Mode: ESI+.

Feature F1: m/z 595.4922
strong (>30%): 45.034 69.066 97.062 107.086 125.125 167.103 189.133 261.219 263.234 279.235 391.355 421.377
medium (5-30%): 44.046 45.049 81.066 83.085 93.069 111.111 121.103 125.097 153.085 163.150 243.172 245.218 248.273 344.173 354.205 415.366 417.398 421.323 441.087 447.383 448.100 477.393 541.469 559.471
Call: Best ion formula, uncertain: C36H67O6+. Much of the strong signal is not assigned to this ion. Observed at 223 s.

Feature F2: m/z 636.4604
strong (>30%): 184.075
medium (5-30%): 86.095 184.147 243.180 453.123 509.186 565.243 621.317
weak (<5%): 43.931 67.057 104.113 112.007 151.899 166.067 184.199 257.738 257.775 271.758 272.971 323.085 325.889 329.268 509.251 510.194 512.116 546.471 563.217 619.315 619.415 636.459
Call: Likely the lipid PC 25:0 (C33H66NO8P, [M+H]+). Estimated probability 0.74. Observed at 223 s.
Peaks: 184.075 = C12H10NO+ | 636.459 = C33H67NO8P+ (precursor)

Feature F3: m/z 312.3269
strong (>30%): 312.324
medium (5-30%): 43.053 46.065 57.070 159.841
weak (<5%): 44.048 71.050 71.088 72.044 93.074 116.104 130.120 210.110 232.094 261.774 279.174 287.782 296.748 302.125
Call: C20H42NO+; most likely C20H41NO as [M+H]+. No structure assigned. Observed at 224 s.

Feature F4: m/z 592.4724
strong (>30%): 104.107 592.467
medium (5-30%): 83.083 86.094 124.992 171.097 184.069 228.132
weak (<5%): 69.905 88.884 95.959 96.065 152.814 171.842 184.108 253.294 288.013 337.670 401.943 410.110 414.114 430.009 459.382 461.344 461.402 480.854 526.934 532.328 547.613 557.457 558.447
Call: Tentatively the lipid LPC O-24:1 (C32H66NO6P, [M+H]+). Estimated probability 0.60. Observed at 235 s.
Peaks: 104.107 = C5H14NO+ | 459.382 = C30H51O3+ | 592.467 = C32H67NO6P+ (precursor)

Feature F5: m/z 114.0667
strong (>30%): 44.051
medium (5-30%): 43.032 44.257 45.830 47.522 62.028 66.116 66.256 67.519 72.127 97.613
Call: Ion formula C4H8N3O+; adduct and structure open. This scan alone may not settle the call. Observed at 240 s.

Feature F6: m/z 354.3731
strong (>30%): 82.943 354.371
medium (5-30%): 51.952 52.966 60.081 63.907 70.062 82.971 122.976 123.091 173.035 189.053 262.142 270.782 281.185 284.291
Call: Fragments with one fitting formula: 123.091 C7H11N2+, 60.081 C3H10N+. Observed at 244 s.

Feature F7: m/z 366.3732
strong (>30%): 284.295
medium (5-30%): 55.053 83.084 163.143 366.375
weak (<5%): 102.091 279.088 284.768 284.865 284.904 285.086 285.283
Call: Ion formula C24H48NO+; adduct and structure open. This scan alone may not settle the call. Observed at 246 s.

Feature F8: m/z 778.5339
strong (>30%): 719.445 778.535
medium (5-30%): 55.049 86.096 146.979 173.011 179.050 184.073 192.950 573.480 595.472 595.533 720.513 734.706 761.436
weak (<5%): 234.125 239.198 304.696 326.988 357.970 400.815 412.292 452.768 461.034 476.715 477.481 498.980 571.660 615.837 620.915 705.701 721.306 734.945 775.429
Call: Best ion formula, uncertain: C42H78NNaO8P+. Observed at 282 s.

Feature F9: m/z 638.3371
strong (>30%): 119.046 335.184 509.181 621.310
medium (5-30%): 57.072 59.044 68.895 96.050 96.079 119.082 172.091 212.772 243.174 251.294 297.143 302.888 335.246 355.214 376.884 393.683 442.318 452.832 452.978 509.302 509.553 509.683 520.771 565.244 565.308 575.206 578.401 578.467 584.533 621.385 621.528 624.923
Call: No confident match or formula. Observed at 284 s.

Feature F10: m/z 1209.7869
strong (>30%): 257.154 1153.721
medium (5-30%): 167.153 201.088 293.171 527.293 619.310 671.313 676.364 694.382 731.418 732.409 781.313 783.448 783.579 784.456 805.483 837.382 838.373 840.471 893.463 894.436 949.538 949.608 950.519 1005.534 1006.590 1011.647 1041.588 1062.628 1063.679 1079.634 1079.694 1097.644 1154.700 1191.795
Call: Mass differences fit C4H8 to 1153.721. Fragments with one fitting formula: 167.153 C10H19N2+. Observed at 285 s.

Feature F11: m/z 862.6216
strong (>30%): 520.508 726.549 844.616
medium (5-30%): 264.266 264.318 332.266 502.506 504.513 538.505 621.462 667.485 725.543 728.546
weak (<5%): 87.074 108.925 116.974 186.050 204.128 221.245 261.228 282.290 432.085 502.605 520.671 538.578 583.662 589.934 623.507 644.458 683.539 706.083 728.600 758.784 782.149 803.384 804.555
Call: Likely the lipid Hex2Cer 34:1;O2 (C46H87NO13, [M+H]+). Estimated probability 0.74. Observed at 293 s.
Peaks: 504.513 = C34H66NO+ | 520.508 = C34H66NO2+ | 726.549 = C41H76NO9+

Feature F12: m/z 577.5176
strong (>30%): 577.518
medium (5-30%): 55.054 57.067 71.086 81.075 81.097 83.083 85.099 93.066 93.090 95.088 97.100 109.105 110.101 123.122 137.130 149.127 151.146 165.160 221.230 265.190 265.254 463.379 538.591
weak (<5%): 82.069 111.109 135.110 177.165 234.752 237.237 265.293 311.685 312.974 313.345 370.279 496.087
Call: Best ion formula, uncertain: C37H69O4+. Observed at 294 s.

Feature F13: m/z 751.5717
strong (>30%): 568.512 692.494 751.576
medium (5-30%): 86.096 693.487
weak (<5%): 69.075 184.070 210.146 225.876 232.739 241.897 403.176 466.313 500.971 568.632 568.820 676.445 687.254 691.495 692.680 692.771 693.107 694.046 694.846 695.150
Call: Mass differences fit C3H9N to 692.494. Fragments with one fitting formula: 86.096 C5H12N+. Observed at 299 s.

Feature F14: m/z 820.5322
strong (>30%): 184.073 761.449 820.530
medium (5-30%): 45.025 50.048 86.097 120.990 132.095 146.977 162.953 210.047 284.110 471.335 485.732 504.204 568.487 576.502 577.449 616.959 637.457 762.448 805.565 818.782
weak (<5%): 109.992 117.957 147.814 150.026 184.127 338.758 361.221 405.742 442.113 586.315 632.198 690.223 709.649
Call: Best ion formula, uncertain: C42H79NO12P+. Observed at 307 s.

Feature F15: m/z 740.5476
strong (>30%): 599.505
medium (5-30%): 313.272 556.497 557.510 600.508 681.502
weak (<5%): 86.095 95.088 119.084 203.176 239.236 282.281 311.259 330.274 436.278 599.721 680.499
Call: Ranked ion formulas (unconfirmed): C45H74NO7+ 0.34. Observed at 313 s.

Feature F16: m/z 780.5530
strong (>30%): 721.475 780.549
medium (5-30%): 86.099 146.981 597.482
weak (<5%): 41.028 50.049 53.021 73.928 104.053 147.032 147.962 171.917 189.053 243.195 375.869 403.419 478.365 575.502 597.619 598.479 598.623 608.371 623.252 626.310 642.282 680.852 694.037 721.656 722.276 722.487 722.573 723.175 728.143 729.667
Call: Tentatively the lipid PC 34:2 (C42H80NO8P, [M+Na]+). This scan alone may not settle the call. Estimated probability 0.69. Observed at 315 s.
Peaks: 146.981 = C2H5NaO4P+ | 575.502 = C37H67O4+ | 721.475 = C39H71NaO8P+ (C3H9N lost) | 780.549 = C42H80NNaO8P+ (precursor)

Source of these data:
Preparation in this study: Urine frozen at -80 C; analysed by Q-TOF LC-MS/MS in positive mode; pooled group samples injected at two volumes.
Run details: method: Q-TOF LC-MS/MS positive mode; run type: pooled QC
Project: Metabolomics Workbench ST000329 - GNPS - Minimal change disease and focal segmental sclerosis in urine
